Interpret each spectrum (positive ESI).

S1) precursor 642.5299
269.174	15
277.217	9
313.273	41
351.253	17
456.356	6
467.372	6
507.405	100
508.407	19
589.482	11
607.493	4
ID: C37H72NO7+; most likely C37H68O7 as [M+NH4]+. No structure assigned. RT 16.1 min.

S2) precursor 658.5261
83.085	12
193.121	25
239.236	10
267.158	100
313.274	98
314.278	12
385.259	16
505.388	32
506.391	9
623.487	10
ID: Tentative composition C37H72NO8+. RT 16.2 min.
Peak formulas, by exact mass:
83.085 = C6H11+
193.121 = C12H17O2+
239.236 = C16H31O+
267.158 = C15H23O4+
313.274 = C19H37O3+
385.259 = C21H37O6+
623.487 = C37H67O7+ (H2O + NH3 lost)

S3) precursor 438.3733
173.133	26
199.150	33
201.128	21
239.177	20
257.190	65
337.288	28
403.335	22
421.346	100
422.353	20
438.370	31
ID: Tentative composition C30H48NO+. RT 16.5 min.
Peak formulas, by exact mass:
173.133 = C13H17+
201.128 = C14H17O+
257.190 = C18H25O+
337.288 = C25H37+
403.335 = C30H43+ (H2O + NH3 lost)
421.346 = C30H45O+ (NH3 lost)
422.353 = C30H46O+•
438.370 = C30H48NO+ (precursor)

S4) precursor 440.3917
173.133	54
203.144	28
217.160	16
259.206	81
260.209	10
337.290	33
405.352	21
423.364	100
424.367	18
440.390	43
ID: Tentative composition C30H50NO+. RT 16.6 min.
Peak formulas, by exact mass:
173.133 = C13H17+
203.144 = C14H19O+
217.160 = C15H21O+
259.206 = C18H27O+
337.290 = C25H37+
405.352 = C30H45+ (H2O + NH3 lost)
423.364 = C30H47O+ (NH3 lost)
440.390 = C30H50NO+ (precursor)

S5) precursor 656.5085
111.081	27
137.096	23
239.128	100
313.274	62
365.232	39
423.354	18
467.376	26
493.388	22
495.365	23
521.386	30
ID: C37H70NO8+; most likely C37H66O8 as [M+NH4]+. No structure assigned. RT 15.5 min.
Structure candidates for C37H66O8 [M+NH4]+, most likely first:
CCCCCCCCCCCCCCCC(=O)OCC(O)COC(=O)CC=CCC1C(O)CC(O)C1C=CC(O)CCCCC 12%
something else 88%
Peak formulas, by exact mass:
111.081 = C7H11O+
137.096 = C9H13O+
239.128 = C13H19O4+
313.274 = C19H37O3+
467.376 = C28H51O5+
493.388 = C30H53O5+

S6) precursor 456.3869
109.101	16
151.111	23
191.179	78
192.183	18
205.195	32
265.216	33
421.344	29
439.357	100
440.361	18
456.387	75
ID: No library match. Formula: undetermined. Fragments with one fitting formula: 109.101 C8H13+. RT 15.7 min.

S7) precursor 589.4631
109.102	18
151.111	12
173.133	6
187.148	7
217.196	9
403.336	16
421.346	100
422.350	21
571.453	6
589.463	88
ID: Composition C36H62NO5+; not identified further. The selected precursor is its M+1 isotope peak. RT 16.1 min.

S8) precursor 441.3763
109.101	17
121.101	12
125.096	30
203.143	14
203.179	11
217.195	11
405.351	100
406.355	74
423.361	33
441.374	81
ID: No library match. Formula: undetermined. Fragments with one fitting formula: 125.096 C8H13O+, 109.101 C8H13+. RT 15.6 min.

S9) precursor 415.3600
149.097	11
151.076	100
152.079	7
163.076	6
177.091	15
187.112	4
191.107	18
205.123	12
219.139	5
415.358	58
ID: Tentative composition C28H47O2+. This scan alone may not settle the call. RT 15.7 min.

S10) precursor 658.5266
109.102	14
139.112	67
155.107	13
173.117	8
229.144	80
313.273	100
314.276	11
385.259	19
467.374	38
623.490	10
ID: Tentative composition C37H72NO8+. RT 16.5 min.
Peak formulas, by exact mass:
109.102 = C8H13+
139.112 = C9H15O+
155.107 = C9H15O2+
173.117 = C9H17O3+
229.144 = C12H21O4+
313.273 = C19H37O3+
385.259 = C21H37O6+
467.374 = C28H51O5+
623.490 = C37H67O7+ (H2O + NH3 lost)

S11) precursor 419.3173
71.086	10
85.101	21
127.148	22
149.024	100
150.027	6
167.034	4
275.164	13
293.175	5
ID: [M+H]+ of C26H42O4; a weak lead is Diisononyl phthalate, CC(C)CCCCCCOC(=O)c1ccccc1C(=O)OCCCCCCC(C)C or something close to it. Class: Benzene and substituted derivatives. RT 15.8 min.
Structure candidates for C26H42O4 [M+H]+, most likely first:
Diisononyl phthalate, CC(C)CCCCCCOC(=O)c1ccccc1C(=O)OCCCCCCC(C)C 56%
Bis(3,5,5-trimethylhexyl) phthalate, CC(CCOC(=O)c1ccccc1C(=O)OCCC(C)CC(C)(C)C)CC(C)(C)C 8%
something else 36%
Peak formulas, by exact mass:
71.086 = C5H11+
85.101 = C6H13+
127.148 = C9H19+
149.024 = C8H5O3+
275.164 = C17H23O3+
293.175 = C17H25O4+

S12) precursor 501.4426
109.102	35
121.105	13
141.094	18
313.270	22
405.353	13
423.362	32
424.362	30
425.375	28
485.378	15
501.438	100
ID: Composition C32H57N2O2+; not identified further. Another ion of the same compound would help confirm this. RT 16.4 min.

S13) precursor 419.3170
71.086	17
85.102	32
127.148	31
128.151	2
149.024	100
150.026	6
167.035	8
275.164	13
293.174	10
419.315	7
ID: [M+H]+ of C26H42O4; a weak lead is Diisononyl phthalate, CC(C)CCCCCCOC(=O)c1ccccc1C(=O)OCCCCCCC(C)C or something close to it. Class: Benzene and substituted derivatives. RT 15.6 min.
Structure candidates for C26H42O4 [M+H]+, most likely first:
Diisononyl phthalate, CC(C)CCCCCCOC(=O)c1ccccc1C(=O)OCCCCCCC(C)C 56%
Bis(3,5,5-trimethylhexyl) phthalate, CC(CCOC(=O)c1ccccc1C(=O)OCCC(C)CC(C)(C)C)CC(C)(C)C 8%
something else 36%
Peak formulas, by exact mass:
71.086 = C5H11+
85.102 = C6H13+
127.148 = C9H19+
149.024 = C8H5O3+
167.035 = C8H7O4+
275.164 = C17H23O3+
293.174 = C17H25O4+
419.315 = C26H43O4+ (precursor)

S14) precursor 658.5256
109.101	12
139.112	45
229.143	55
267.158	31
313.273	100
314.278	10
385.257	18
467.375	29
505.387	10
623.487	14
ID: Tentative composition C37H72NO8+. RT 16.4 min.
Peak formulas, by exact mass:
109.101 = C8H13+
139.112 = C9H15O+
229.143 = C12H21O4+
267.158 = C15H23O4+
313.273 = C19H37O3+
385.257 = C21H37O6+
467.375 = C28H51O5+
623.487 = C37H67O7+ (H2O + NH3 lost)

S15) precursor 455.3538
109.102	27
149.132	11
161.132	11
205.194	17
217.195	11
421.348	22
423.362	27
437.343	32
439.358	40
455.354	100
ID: Composition C30H47O3+; not identified further. RT 16.2 min.

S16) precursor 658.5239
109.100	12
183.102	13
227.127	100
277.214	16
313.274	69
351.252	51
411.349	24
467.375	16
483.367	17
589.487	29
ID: Tentative composition C37H72NO8+. This scan alone may not settle the call. RT 15.8 min.
Peak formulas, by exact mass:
183.102 = C10H15O3+
227.127 = C12H19O4+
313.274 = C19H37O3+
351.252 = C21H35O4+
411.349 = C25H47O4+
467.375 = C28H51O5+
483.367 = C28H51O6+

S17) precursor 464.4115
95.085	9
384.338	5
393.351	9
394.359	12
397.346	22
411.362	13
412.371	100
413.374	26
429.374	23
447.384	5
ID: C29H54NO3+; most likely C29H50O3 as [M+NH4]+. No structure assigned. Class: Steroids and steroid derivatives. RT 15.2 min.
Peak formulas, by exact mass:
95.085 = C7H11+
393.351 = C29H45+ (H9NO3 lost)
394.359 = C29H46+•
397.346 = C28H45O+ (CH9NO2 lost)
411.362 = C29H47O+ (2 H2O + NH3 lost)
412.371 = C29H48O+•
429.374 = C29H49O2+ (H2O + NH3 lost)
447.384 = C29H51O3+ (NH3 lost)

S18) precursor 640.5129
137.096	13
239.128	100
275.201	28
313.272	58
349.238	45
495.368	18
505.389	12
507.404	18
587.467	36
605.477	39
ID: Tentative composition C37H70NO7+. RT 15.5 min.
Peak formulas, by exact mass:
137.096 = C9H13O+
239.128 = C13H19O4+
275.201 = C18H27O2+
313.272 = C19H37O3+
349.238 = C21H33O4+
495.368 = C29H51O6+
507.404 = C31H55O5+
587.467 = C37H63O5+ (2 H2O + NH3 lost)
605.477 = C37H65O6+ (H2O + NH3 lost)

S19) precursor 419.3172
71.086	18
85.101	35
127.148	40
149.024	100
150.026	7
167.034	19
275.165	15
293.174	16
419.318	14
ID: [M+H]+ of C26H42O4; a weak lead is Diisononyl phthalate, CC(C)CCCCCCOC(=O)c1ccccc1C(=O)OCCCCCCC(C)C or something close to it. Class: Benzene and substituted derivatives. RT 15.3 min.
Structure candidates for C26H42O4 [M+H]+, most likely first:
Diisononyl phthalate, CC(C)CCCCCCOC(=O)c1ccccc1C(=O)OCCCCCCC(C)C 56%
Bis(3,5,5-trimethylhexyl) phthalate, CC(CCOC(=O)c1ccccc1C(=O)OCCC(C)CC(C)(C)C)CC(C)(C)C 8%
something else 36%
Peak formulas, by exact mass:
71.086 = C5H11+
85.101 = C6H13+
127.148 = C9H19+
149.024 = C8H5O3+
167.034 = C8H7O4+
275.165 = C17H23O3+
293.174 = C17H25O4+
419.318 = C26H43O4+ (precursor)

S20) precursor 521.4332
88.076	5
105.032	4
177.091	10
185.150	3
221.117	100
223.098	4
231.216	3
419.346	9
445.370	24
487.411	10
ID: Tentative composition C31H57N2O4+. This scan alone may not settle the call. RT 16.2 min.
Peak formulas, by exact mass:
88.076 = C4H10NO+
177.091 = C11H13O2+
221.117 = C13H17O3+
445.370 = C29H49O3+ (C2H8N2O lost)

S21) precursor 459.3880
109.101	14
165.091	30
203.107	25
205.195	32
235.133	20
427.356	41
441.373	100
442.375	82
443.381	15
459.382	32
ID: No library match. Formula: undetermined. Fragments with one fitting formula: 109.101 C8H13+. RT 16.0 min.

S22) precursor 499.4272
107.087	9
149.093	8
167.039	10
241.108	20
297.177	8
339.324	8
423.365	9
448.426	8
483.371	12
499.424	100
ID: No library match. Formula: undetermined. RT 15.7 min.

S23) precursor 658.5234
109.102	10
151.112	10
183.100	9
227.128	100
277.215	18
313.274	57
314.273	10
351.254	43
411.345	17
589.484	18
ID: Tentative composition C37H72NO8+. This scan alone may not settle the call. RT 15.8 min.
Peak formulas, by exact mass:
109.102 = C8H13+
151.112 = C10H15O+
227.128 = C12H19O4+
313.274 = C19H37O3+
351.254 = C21H35O4+
411.345 = C25H47O4+

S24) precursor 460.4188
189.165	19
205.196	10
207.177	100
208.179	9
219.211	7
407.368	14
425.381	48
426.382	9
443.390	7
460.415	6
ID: C30H54NO2+; most likely C30H50O2 as [M+NH4]+. No structure assigned. Some main peaks are unassigned, so the spectrum may be mixed. RT 16.4 min.

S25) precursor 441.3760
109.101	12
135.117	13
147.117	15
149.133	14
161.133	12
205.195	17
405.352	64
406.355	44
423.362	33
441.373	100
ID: Composition C30H49O2+; not identified further. This scan alone may not settle the call. RT 15.4 min.
Peak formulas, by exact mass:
109.101 = C8H13+
205.195 = C15H25+
405.352 = C30H45+ (2 H2O lost)
423.362 = C30H47O+ (H2O lost)
441.373 = C30H49O2+ (precursor)

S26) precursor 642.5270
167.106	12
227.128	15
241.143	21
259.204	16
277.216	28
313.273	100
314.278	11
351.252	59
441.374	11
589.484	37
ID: C37H72NO7+; most likely C37H68O7 as [M+NH4]+. No structure assigned. This scan alone may not settle the call. RT 15.8 min.
Peak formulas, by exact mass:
167.106 = C10H15O2+
227.128 = C12H19O4+
241.143 = C13H21O4+
277.216 = C18H29O2+
313.273 = C19H37O3+
351.252 = C21H35O4+
589.484 = C37H65O5+ (2 H2O + NH3 lost)

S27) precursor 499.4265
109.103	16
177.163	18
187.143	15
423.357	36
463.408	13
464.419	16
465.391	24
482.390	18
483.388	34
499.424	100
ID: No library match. Formula: undetermined. RT 15.1 min.

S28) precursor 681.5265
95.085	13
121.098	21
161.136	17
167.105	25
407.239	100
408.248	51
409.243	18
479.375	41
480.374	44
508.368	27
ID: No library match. Formula: undetermined. Fragments with one fitting formula: 95.085 C7H11+. RT 16.3 min.

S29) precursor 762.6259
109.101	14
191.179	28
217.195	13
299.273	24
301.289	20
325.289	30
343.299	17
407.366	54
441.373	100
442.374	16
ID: Tentative composition C46H84NO7+. RT 16.2 min.
Peak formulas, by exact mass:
109.101 = C8H13+
191.179 = C14H23+
217.195 = C16H25+
299.273 = C22H35+
301.289 = C22H37+
325.289 = C24H37+
343.299 = C24H39O+
407.366 = C30H47+
441.373 = C30H49O2+

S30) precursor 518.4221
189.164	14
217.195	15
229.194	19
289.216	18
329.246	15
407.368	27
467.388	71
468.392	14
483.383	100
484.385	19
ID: C32H56NO4+; most likely C32H52O4 as [M+NH4]+. No structure assigned. RT 15.3 min.
Peak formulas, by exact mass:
189.164 = C14H21+
217.195 = C16H25+
229.194 = C17H25+
289.216 = C19H29O2+
329.246 = C22H33O2+
407.368 = C30H47+
483.383 = C32H51O3+ (H2O + NH3 lost)

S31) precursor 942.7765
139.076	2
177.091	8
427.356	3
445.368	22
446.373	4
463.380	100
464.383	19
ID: C58H104NO8+; most likely C29H50O4 as [2M+NH4]+. No structure assigned. Another ion of the same compound would help confirm this. RT 16.2 min.
Peak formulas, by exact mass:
177.091 = C11H13O2+
445.368 = C29H49O3+
463.380 = C29H51O4+

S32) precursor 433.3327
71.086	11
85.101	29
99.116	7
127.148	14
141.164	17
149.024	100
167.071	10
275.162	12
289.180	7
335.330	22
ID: Composition C27H45O4+; not identified further. Class: Benzene and substituted derivatives. This scan alone may not settle the call. RT 16.3 min.
Peak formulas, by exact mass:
71.086 = C5H11+
85.101 = C6H13+
99.116 = C7H15+
127.148 = C9H19+
141.164 = C10H21+
149.024 = C8H5O3+
167.071 = C9H11O3+
289.180 = C18H25O3+
335.330 = C23H43O+ (C4H2O3 lost)

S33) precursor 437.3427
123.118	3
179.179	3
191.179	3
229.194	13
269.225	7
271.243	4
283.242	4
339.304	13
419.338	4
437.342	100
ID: Tentative composition C30H45O2+. RT 15.4 min.
Peak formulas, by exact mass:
179.179 = C13H23+
191.179 = C14H23+
229.194 = C17H25+
269.225 = C20H29+
271.243 = C20H31+
283.242 = C21H31+
339.304 = C25H39+ (C5H6O2 lost)
437.342 = C30H45O2+ (precursor)

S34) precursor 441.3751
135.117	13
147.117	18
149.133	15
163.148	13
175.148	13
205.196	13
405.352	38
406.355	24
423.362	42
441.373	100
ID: Composition C30H49O2+; not identified further. This scan alone may not settle the call. RT 15.5 min.
Peak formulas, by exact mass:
205.196 = C15H25+
405.352 = C30H45+ (2 H2O lost)
423.362 = C30H47O+ (H2O lost)
441.373 = C30H49O2+ (precursor)

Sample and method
Source given for the study: eudicotyledons
Mass spectrometer: Maxis II q-TOF
Preparation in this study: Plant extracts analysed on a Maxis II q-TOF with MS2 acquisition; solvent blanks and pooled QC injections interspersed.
Data set: Various plant parts
Accession: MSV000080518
